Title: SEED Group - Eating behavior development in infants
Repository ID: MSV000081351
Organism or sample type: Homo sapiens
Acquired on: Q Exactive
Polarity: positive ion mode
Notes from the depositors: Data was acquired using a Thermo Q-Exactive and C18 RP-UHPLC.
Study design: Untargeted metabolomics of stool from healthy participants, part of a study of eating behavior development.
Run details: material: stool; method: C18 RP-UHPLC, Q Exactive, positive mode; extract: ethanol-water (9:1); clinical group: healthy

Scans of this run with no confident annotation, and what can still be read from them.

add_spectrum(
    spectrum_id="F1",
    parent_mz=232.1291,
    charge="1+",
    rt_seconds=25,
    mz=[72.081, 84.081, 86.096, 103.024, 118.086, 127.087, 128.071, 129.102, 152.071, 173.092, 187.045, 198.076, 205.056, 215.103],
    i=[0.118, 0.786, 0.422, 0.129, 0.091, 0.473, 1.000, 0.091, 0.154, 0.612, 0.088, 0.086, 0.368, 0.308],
    assignment=["C4H10N+", "C5H10N+", "C5H12N+", "", "C5H12NO2+", "C6H11N2O+", "C6H10NO2+", "C6H13N2O+", "C8H10NO2+ (loss of CH8N2O2)", "C7H13N2O3+ (loss of C2H5NO)", "", "", "", "C9H15N2O4+ (loss of NH3)"]
)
[M+H]+ of C9H17N3O4; best candidate, uncertain: N-acetylhomocitrulline, CC(=O)NC(CCCCNC(N)=O)C(=O)O. Class: Carboxylic acids and derivatives.
Ranked candidates for C9H17N3O4 [M+H]+: N-acetylhomocitrulline, CC(=O)NC(CCCCNC(N)=O)C(=O)O (0.54); 6-acetamido-2-(carbamoylamino)hexanoic acid, CC(=O)NCCCCC(NC(N)=O)C(=O)O (0.04); other (0.42)

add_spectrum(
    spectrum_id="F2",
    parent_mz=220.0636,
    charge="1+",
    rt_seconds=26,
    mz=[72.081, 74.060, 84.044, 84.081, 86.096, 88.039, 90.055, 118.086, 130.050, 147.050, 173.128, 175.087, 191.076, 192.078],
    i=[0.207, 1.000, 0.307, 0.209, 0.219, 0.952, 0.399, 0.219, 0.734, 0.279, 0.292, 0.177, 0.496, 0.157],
    assignment=["C4H10N+", "C3H8NO+", "C4H6NO+", "C5H10N+", "C5H12N+", "C3H6NO2+", "C3H8NO2+", "C5H12NO2+", "C5H8NO3+ (loss of C3H6OS)", "", "", "", "", ""]
)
C8H14NO4S+; most likely C8H13NO4S as [M+H]+. No structure assigned.
Ranked candidates for C8H13NO4S [M+H]+: N-acetyl-S-(1Z)-propenyl-cysteine-sulfoxide, CC=CS(=O)CC(NC(C)=O)C(=O)O (0.14); N-acetylalliin, C=CCS(=O)CC(NC(C)=O)C(=O)O (0.12); 2-acetamido-3-(3-oxopropylsulfanyl)propanoic acid, CC(=O)NC(CSCCC=O)C(=O)O (0.04); other (0.70)

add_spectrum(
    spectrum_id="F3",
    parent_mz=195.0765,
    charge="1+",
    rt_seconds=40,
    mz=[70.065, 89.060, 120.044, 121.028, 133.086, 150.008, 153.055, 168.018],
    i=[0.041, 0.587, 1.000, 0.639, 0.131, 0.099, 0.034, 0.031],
    assignment=["C4H8N+", "", "C7H6NO+ (loss of C2H5NO2)", "C7H5O2+ (loss of C2H6N2O)", "", "", "", ""]
)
[M+H]+ of C9H10N2O3; best candidate, uncertain: 4-Aminohippuric acid, Nc1ccc(C(=O)NCC(=O)O)cc1.
Ranked candidates for C9H10N2O3 [M+H]+: 4-Aminohippuric acid, Nc1ccc(C(=O)NCC(=O)O)cc1 (0.56); other (0.44)

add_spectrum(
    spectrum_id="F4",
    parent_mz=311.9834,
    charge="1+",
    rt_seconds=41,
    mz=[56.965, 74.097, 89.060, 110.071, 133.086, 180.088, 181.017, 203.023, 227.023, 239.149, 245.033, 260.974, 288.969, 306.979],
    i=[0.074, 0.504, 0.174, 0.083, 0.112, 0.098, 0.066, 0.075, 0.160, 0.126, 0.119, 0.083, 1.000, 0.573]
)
By mass alone: 110.071 C5H8N3+, 89.060 C4H9O2+, 74.097 C4H12N+.

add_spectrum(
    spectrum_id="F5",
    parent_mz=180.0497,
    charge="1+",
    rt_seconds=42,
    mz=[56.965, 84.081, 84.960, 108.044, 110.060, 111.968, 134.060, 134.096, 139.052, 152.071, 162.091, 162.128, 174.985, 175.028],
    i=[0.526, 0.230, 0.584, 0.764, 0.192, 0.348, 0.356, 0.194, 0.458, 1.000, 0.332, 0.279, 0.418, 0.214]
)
By mass alone: 110.060 C6H8NO+, 108.044 C6H6NO+.

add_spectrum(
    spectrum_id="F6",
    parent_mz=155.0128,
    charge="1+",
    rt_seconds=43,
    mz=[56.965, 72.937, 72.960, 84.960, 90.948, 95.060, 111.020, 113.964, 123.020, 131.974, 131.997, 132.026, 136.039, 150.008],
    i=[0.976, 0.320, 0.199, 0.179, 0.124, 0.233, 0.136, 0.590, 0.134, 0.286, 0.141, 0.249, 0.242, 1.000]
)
Reads as calcium adduct ion (CaC4H7N2O2+).

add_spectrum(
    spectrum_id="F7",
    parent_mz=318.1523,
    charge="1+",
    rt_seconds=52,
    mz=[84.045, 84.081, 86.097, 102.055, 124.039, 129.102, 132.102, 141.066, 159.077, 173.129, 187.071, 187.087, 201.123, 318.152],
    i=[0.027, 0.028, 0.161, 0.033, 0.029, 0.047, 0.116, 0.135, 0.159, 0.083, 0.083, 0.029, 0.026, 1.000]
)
Ion formula probably C12H25NNaO7+. This ion alone may not settle the call.

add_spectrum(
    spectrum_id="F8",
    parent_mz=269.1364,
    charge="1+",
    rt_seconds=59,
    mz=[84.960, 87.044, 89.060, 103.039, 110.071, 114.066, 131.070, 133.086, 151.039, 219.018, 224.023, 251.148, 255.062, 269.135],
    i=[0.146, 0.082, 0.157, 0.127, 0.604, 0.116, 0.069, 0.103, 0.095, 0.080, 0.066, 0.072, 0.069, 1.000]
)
By mass alone: 131.070 C6H11O3+, 114.066 C4H8N3O+, 110.071 C5H8N3+, 103.039 C4H7O3+, 89.060 C4H9O2+, 87.044 C4H7O2+.

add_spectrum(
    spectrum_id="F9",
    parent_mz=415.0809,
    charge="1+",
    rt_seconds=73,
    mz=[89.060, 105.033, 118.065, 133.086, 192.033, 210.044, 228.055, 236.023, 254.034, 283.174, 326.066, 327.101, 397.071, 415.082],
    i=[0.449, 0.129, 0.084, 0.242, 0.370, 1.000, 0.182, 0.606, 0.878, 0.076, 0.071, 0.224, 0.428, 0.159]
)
Tentative formulas, best first: C16H19N2O9S+ 0.52. Top candidate: [M+H]+ of C16H18N2O9S. Assuming C16H19N2O9S+: fragment formulas: 397.071 C16H17N2O8S+, 327.101 C14H19N2O5S+, 254.034 C7H12NO7S+, 236.023 C7H10NO6S+, 228.055 C6H14NO6S+, 210.044 C6H12NO5S+, 192.033 C6H10NO4S+, 118.065 C8H8N+, 105.033 C7H5O+, 89.060 C4H9O2+. Neutral losses: H2O to 397.071.

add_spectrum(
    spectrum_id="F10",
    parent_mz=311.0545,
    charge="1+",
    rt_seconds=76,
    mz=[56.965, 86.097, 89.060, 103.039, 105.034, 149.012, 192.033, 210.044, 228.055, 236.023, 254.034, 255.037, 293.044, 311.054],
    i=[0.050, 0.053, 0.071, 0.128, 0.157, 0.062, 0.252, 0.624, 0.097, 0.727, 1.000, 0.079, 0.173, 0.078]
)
Likely metal adduct ion.

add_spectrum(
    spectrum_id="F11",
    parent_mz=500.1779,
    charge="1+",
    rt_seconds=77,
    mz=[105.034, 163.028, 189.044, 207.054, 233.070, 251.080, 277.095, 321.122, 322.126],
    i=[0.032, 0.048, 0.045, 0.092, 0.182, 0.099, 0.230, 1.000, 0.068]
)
No confident match or formula.

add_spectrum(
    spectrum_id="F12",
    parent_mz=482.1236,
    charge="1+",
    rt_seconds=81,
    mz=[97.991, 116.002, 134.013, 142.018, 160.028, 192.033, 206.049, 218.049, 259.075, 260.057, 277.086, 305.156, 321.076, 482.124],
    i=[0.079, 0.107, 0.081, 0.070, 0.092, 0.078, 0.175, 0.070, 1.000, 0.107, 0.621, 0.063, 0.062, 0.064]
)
Tentative formulas, best first: C23H25NNaO7S+ 0.12.

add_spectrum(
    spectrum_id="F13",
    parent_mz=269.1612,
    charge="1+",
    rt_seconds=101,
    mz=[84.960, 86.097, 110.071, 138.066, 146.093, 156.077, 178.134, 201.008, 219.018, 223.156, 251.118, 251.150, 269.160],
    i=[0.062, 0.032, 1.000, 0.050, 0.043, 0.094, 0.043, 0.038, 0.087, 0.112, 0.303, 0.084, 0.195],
    assignment=["", "", "C5H8N3+", "C6H8N3O+", "C5H12N3O2+", "C6H10N3O2+", "C10H16N3+ (loss of C2H5NO3)", "", "", "C11H19N4O+ (loss of CH2O2)", "", "C12H19N4O2+ (loss of H2O)", "C12H21N4O3+ precursor"]
)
[M+H]+ of C12H20N4O3; a weak lead is Histidinyl-Isoleucine, CCC(C)C(NC(=O)C(N)Cc1c[nH]cn1)C(=O)O or something close to it. Class: Carboxylic acids and derivatives.
Ranked candidates for C12H20N4O3 [M+H]+: Histidinyl-Isoleucine, CCC(C)C(NC(=O)C(N)Cc1c[nH]cn1)C(=O)O (0.21); Histidinyl-Leucine, CC(C)CC(NC(=O)C(N)Cc1c[nH]cn1)C(=O)O (0.13); other (0.66)

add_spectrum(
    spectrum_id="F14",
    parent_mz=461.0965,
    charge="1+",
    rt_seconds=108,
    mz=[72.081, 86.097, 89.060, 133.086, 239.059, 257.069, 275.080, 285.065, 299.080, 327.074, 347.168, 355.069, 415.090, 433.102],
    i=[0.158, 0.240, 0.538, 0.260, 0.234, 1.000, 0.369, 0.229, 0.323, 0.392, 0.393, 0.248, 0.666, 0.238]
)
Neutral losses: CO to 433.102, CH2O2 to 415.090, C6H8O6 to 285.065. By mass alone: 89.060 C4H9O2+, 86.097 C5H12N+, 72.081 C4H10N+.

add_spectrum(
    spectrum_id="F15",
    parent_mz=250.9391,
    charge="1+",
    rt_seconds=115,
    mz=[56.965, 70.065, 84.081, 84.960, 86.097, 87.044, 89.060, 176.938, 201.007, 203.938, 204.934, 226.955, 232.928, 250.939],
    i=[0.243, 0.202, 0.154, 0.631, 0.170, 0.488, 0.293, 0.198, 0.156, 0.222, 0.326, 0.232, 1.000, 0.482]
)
Neutral losses: H2O to 232.928, CH2O2 to 204.934, C2H2O3 to 176.938.
